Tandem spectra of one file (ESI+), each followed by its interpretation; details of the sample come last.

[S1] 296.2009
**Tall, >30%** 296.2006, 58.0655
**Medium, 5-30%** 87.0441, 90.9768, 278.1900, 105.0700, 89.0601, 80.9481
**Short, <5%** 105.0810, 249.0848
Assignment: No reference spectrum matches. Formula candidates: C20H26NO+ 0.90. If right, neutral C20H25NO, [M+H]+. Assuming C20H26NO+: fragments: 278.1900 C20H24N+, 105.0700 C8H9+, 58.0655 C3H8N+. Elutes at 253 s.

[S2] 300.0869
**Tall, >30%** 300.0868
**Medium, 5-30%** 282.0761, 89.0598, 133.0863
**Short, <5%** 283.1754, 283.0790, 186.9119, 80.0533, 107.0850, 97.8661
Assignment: Tentative composition C16H14NO5+. Elutes at 258 s.

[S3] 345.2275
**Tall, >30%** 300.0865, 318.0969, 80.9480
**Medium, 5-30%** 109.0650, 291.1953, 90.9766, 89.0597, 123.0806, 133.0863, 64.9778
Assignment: Composition C18H33O6+; not identified further. This scan alone may not settle the call. Some main peaks are unassigned, so the spectrum may be mixed. Elutes at 253 s.

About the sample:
Instrument: Q Exactive
Study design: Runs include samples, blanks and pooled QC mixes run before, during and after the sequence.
Run type: pooled QC
Method: end of sequence
Study: Laboratory UC Berkeley Metabolomics
Keywords: metabolomics, LC/MS
